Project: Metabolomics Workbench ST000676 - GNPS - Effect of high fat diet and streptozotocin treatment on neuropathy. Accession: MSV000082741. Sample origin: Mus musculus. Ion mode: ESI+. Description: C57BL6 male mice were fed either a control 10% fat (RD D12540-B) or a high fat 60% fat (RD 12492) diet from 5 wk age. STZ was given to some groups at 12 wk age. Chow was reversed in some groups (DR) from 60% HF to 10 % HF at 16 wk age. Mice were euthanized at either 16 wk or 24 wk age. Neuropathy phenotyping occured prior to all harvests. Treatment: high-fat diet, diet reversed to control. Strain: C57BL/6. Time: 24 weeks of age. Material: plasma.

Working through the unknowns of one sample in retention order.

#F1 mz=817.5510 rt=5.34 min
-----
217.1582; 21 = C15H21O+
219.1742; 85 = C15H23O+
260.1645; 7 = C16H22NO2+
346.1778; 24
564.3455; 90 = C33H46N3O5+
632.3357; 30 = C36H46N3O7+
688.3981; 40 = C40H54N3O7+
744.4617; 27 = C44H62N3O7+ loss of C4H11N
782.5145; 44 = C48H68N3O6+ loss of H2O + NH3
817.5519; 100 = C48H73N4O7+ (precursor)
-----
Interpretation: Likely formula C48H69N3O7 ([M+NH4]+, ion C48H73N4O7+). Class: Benzene and substituted derivatives. (p = 0.74).
Chance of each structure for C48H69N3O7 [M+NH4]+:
- 0.12 CC(C)(C)c1cc(Cn2c(=O)n(Cc3cc(C(C)(C)C)c(O)c(C(C)(C)C)c3)c(=O)n(C(O)c3cc(C(C)(C)C)c(O)c(C(C)(C)C)c3)c2=O)cc(C(C)(C)C)c1O (in silico)
- 0.04 CC(C)(C)c1cc(Cn2c(=O)n(Cc3cc(C(C)(C)C)c(O)c(C(C)(C)C)c3)c(=O)n(Cc3cc(C(C)(C)C)c(O)c(C(C)(C)CO)c3)c2=O)cc(C(C)(C)C)c1O (in silico)
- 0.84 something else

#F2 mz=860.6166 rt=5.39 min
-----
262.2527; 5 = C18H32N+
313.2716; 4
518.4937; 20 = C34H64NO2+
536.5147; 4
599.5048; 14
600.5064; 100 = C39H68O4+•
680.5428; 10 = C40H74NO7+
802.5445; 10 = C43H78O13+•
816.5108; 4
842.6006; 26 = C46H84NO12+ loss of H2O
-----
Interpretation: A weak lead: Hex2Cer 34:2;O2, C46H85NO13, [M+H]+. (p = 0.55)

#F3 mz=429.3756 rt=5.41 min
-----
163.1087; 3
165.0901; 41 = C10H13O2+
191.1006; 3
205.1172; 3
383.3725; 3
387.3609; 2 = C27H47O+ loss of C2H2O
411.3667; 4
411.3924; 2
412.3893; 2
429.3745; 100 = C29H49O2+ (precursor)
-----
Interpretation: Best ion formula, uncertain: C29H49O2+. (p = 0.52)

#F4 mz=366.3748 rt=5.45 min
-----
88.0771; 1
88.1126; 100 = C5H14N+
279.0918; 2
331.3364; 2
349.3460; 5 = C24H45O+ loss of NH3
366.3728; 36 = C24H48NO+ (precursor)
-----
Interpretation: Tentatively N-pentylnonadec-9-enamide, CCCCCCCCCC=CCCCCCCCC(=O)NCCCCC or a related isomer (C24H47NO, [M+H]+). (p = 0.51).
Chance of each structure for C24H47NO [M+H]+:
- 0.16 N-pentylnonadec-9-enamide, CCCCCCCCCC=CCCCCCCCC(=O)NCCCCC
- 0.84 something else

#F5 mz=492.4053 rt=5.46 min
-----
60.0841; 2
101.1097; 4
102.1279; 100 = C6H16N+
149.0185; 8
301.1359; 3
391.2837; 5 = C24H39O4+
411.0910; 3
429.3725; 18 = C29H49O2+ loss of CH5NO2
447.3460; 3
492.4062; 80 = C30H54NO4+ (precursor)
-----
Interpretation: Best ion formula, uncertain: C30H54NO4+. (p = 0.78)

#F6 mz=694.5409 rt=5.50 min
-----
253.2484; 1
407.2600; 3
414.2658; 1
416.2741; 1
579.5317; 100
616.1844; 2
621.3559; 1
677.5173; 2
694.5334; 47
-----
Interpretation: Composition C37H77NO8P+; not identified further. This scan alone may not settle the call.

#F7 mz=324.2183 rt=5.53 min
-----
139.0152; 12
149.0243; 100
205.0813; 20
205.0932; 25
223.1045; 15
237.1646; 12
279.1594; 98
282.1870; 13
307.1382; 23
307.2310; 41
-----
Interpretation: Best ion formula, uncertain: C18H30NO4+. This scan alone may not settle the call.

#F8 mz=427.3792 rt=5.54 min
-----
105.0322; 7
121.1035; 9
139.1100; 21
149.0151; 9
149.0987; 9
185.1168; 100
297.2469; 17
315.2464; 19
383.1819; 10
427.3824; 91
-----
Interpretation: Tentative formulas, best first: C26H51O4+ (33% of fragment height).

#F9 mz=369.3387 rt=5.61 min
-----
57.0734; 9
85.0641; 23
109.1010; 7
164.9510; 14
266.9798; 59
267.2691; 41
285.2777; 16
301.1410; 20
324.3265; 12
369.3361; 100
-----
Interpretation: Best ion formula, uncertain: C23H45O3+. This scan alone may not settle the call.

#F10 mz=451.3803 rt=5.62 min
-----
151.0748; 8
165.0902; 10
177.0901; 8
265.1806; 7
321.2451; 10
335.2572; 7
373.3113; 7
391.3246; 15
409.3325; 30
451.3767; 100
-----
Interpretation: Mass differences fit C3H6 to 409.3325.

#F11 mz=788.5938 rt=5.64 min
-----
184.0721; 11
730.5411; 100 = C40H77NO8P+ loss of C2H6N2
788.5923; 40 = C42H83N3O8P+ (precursor)
-----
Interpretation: Best ion formula, uncertain: C42H83N3O8P+. (p = 0.58).
Chance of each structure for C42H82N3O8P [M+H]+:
- 0.14 CCCCCCCCCCCCCCCC(=O)OCC(COP(=O)([O-])OCC[N+](C)(C)C)OC(=O)CCCCCCCCCCCCC1(CCCC)N=N1
- 0.05 CCCCCCCCCCCCCCCCCC(=O)OCC(COP(=O)([O-])OCC[N+](C)(C)C)OC(=O)CCCCCCCCCCC1(CCCC)N=N1
- 0.03 CCCCCCCCCCCCCCCCCC(=O)OCC(COP(=O)([O-])OCC[N+](C)(C)C)OC(=O)CCCCC1(CCCCCCCCCC)N=N1
- 0.78 something else

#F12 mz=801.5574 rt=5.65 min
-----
203.1423; 7 = C14H19O+
219.1734; 100 = C15H23O+
220.0282; 5
220.1434; 7 = C12H18N3O+
566.3592; 3
672.4001; 4
728.4662; 13 = C44H62N3O6+ loss of C4H11N
784.5272; 44 = C48H70N3O6+ loss of NH3
798.9995; 4
801.5543; 55 = C48H73N4O6+ (precursor)
-----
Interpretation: [M+NH4]+ of C48H69N3O6; best candidate, uncertain: Irganox 3114, CC(C)(C)c1cc(Cn2c(=O)n(Cc3cc(C(C)(C)C)c(O)c(C(C)(C)C)c3)c(=O)n(Cc3cc(C(C)(C)C)c(O)c(C(C)(C)C)c3)c2=O)cc(C(C)(C)C)c1O. Class: Benzene and substituted derivatives. (p = 0.66).
Chance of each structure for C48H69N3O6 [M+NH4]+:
- 0.66 Irganox 3114, CC(C)(C)c1cc(Cn2c(=O)n(Cc3cc(C(C)(C)C)c(O)c(C(C)(C)C)c3)c(=O)n(Cc3cc(C(C)(C)C)c(O)c(C(C)(C)C)c3)c2=O)cc(C(C)(C)C)c1O
- 0.34 something else

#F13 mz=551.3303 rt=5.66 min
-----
327.0786; 16 = C18H16O4P+
383.1423; 28 = C22H24O4P+
439.2048; 72 = C26H32O4P+
495.2640; 57 = C30H40O4P+ loss of C4H8
551.3312; 100 = C34H48O4P+ (precursor)
-----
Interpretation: [M+H]+ of C34H47O4P; best candidate, uncertain: bis(2,4-ditert-butylphenyl) phenyl phosphate, CC(C)(C)c1ccc(OP(=O)(Oc2ccccc2)Oc2ccc(C(C)(C)C)cc2C(C)(C)C)c(C(C)(C)C)c1. Class: Organic phosphoric acids and derivatives. (p = 0.55).
Chance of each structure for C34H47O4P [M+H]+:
- 0.55 bis(2,4-ditert-butylphenyl) phenyl phosphate, CC(C)(C)c1ccc(OP(=O)(Oc2ccccc2)Oc2ccc(C(C)(C)C)cc2C(C)(C)C)c(C(C)(C)C)c1
- 0.45 something else

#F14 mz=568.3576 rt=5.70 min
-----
327.0808; 6
383.1420; 13 = C22H24O4P+
439.2043; 46 = C26H32O4P+
495.2662; 39 = C30H40O4P+ loss of C4H11N
551.3307; 100 = C34H48O4P+ loss of NH3
568.3597; 14 = C34H51NO4P+ (precursor)
-----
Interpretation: Likely formula C34H47O4P ([M+NH4]+, ion C34H51NO4P+). (p = 0.90).
Chance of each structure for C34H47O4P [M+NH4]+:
- 0.22 bis(2,4-ditert-butylphenyl) phenyl phosphate, CC(C)(C)c1ccc(OP(=O)(Oc2ccccc2)Oc2ccc(C(C)(C)C)cc2C(C)(C)C)c(C(C)(C)C)c1
- 0.12 CC(C)(C)c1ccc(OP(=O)(Oc2ccc(C(C)(C)C)cc2)Oc2ccc(C(C)(C)C)cc2C(C)(C)C)cc1 (in silico)
- 0.66 something else

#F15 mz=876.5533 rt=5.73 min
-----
693.4889; 12
778.5430; 1
817.4815; 12 = C47H71NaO8P+ loss of C3H9N
876.5574; 100 = C50H80NNaO8P+ (precursor)
-----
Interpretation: Likely the lipid PC 42:10 (C50H80NO8P, [M+Na]+). This scan alone may not settle the call. (p = 0.84)

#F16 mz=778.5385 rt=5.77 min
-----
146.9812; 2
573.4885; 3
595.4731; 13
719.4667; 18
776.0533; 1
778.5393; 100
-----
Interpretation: Best ion formula, uncertain: C42H78NNaO8P+.

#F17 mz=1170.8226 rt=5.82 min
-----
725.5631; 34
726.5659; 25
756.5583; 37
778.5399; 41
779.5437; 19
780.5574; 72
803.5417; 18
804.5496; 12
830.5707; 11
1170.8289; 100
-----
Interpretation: Best ion formula, uncertain: C61H108N11O11+. Another ion of the same compound would help confirm this. (p = 0.65)

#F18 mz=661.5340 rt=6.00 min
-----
264.2672; 8 = C18H34N+
280.2630; 4
301.1457; 2
429.3870; 2
502.5009; 33 = C34H64NO+
520.5079; 100 = C34H66NO2+
600.4832; 3
643.5175; 14 = C36H72N2O5P+ loss of H2O
644.4112; 1
661.5275; 95 = C36H74N2O6P+ (precursor)
-----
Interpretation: A weak lead: PE-Cer 34:1;O2, C36H73N2O6P, [M+H]+. This scan alone may not settle the call. (p = 0.54)

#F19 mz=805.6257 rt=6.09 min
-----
184.0724; 100 = C5H15NO4P+
414.2675; 3
622.4926; 7 = C37H69NO4P+
745.4897; 2
746.4603; 3
746.4896; 7
769.4672; 2
782.5705; 14
803.9804; 3
804.0125; 3
-----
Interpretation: Likely formula C47H85N2O6P ([M+H]+, ion C47H86N2O6P+). Class: Sphingolipids. This scan alone may not settle the call. (p = 0.83)

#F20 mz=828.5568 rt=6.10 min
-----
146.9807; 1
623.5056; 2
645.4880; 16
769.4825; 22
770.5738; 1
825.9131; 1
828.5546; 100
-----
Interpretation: Composition C46H80NNaO8P+; not identified further. Another ion of the same compound would help confirm this.

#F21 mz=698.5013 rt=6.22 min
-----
119.0855; 15 = C9H11+
413.3271; 2
547.3991; 4
561.3762; 2
681.4745; 100 = C42H65O7+ loss of NH3
698.5016; 47 = C42H68NO7+ (precursor)
-----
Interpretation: Best ion formula, uncertain: C42H68NO7+. (p = 0.58).
Chance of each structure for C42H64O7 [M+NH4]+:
- 0.14 CCCCCCCCCCCCCCCCCC(=O)OCC(O)C1OC(c2ccc(C)c(C)c2)OC2COC(c3ccc(C)c(C)c3)OC21
- 0.86 something else

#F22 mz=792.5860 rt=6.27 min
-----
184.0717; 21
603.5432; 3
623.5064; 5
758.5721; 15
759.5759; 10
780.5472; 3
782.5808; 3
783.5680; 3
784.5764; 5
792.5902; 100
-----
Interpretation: Likely the lipid PC O-38:6 (C46H82NO7P, [M+H]+).

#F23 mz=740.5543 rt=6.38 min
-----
313.2737; 11 = C19H37O3+
330.2792; 1
599.5046; 100 = C39H67O4+
-----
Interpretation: Likely the lipid PC O-32:1 (C40H80NO7P, [M+Na]+). Another ion of the same compound would help confirm this. (p = 0.75)

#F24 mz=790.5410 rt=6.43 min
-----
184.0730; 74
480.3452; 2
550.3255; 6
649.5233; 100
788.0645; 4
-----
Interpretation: Best ion formula, uncertain: C45H77NO8P+.

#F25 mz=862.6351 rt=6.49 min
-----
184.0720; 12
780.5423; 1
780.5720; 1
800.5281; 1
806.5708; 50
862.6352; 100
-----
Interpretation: Best ion formula, uncertain: C47H91NO10P+. The selected precursor is its M+2 isotope peak.

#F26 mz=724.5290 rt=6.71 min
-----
203.1798; 2 = C15H23+
266.2856; 2 = C18H36N+
269.2269; 2
279.2689; 2 = C19H35O+
361.2760; 52
364.2640; 32 = C25H34NO+
484.2827; 6 = C25H43NO6P+
583.5129; 21
706.5206; 3 = C41H73NO6P+ loss of H2O
724.5314; 100 = C41H75NO7P+ (precursor)
-----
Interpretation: A weak lead: PE O-36:5, C41H74NO7P, [M+H]+. (p = 0.59)

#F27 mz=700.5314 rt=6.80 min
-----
266.2840; 1
279.2703; 2
313.2781; 1
337.2744; 44 = C21H37O3+
364.2605; 24
438.3030; 1
460.2860; 3
559.5059; 16 = C37H67O3+
682.5214; 1
700.5315; 100 = C39H75NO7P+ (precursor)
-----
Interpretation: A weak lead: PE O-34:3, C39H74NO7P, [M+H]+. (p = 0.58)

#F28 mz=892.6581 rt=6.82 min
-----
184.0732; 7
506.3522; 1
526.3376; 3
832.5605; 2
832.5856; 2
834.6069; 100 = C45H88NO10S+ loss of C3H6O
892.6679; 11
-----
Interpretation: Likely formula C48H93NO11S ([M+H]+, ion C48H94NO11S+). This scan alone may not settle the call. (p = 0.80)

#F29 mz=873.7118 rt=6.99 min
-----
184.0727; 9 = C5H15NO4P+
786.6071; 100
814.6308; 3
815.6338; 21
-----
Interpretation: Likely formula C49H94NO8P ([M+NH4]+, ion C49H98N2O8P+). Class: Glycerophospholipids. (p = 0.86)

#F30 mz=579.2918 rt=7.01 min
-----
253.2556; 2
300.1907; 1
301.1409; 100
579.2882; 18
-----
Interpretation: Best ion formula, uncertain: C32H44NaO8+. This scan alone may not settle the call. (p = 0.80)

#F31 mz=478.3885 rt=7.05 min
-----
88.1128; 100 = C5H14N+
167.9899; 3
428.3674; 19
443.2508; 8
478.3857; 97 = C29H52NO4+ (precursor)
-----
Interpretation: Best ion formula, uncertain: C29H52NO4+. (p = 0.59)

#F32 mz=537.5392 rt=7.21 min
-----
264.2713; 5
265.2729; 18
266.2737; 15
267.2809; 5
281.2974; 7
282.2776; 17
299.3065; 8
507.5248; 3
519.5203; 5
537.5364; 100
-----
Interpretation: Likely formula C34H68N2O2 ([M+H]+, ion C34H69N2O2+).

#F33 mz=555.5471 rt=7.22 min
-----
264.2690; 12 = C18H34N+
265.2717; 26
266.2755; 23
267.2763; 7
283.2817; 4
519.5274; 9 = C34H67N2O+ loss of 2 H2O
535.5284; 8
536.5307; 3
537.5374; 100 = C34H69N2O2+ loss of H2O
555.5449; 25 = C34H71N2O3+ (precursor)
-----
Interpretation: Best ion formula, uncertain: C34H71N2O3+. Another ion of the same compound would help confirm this. (p = 0.82)

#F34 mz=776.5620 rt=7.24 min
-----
294.3174; 2
307.3004; 2 = C21H39O+
385.2753; 47
392.2943; 25
466.3268; 1
508.2818; 4 = C27H43NO6P+
635.5435; 15 = C43H71O3+
758.5517; 2 = C45H77NO6P+ loss of H2O
774.0840; 1
776.5631; 100 = C45H79NO7P+ (precursor)
-----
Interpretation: A weak lead: PE O-40:7, C45H78NO7P, [M+H]+. (p = 0.51)
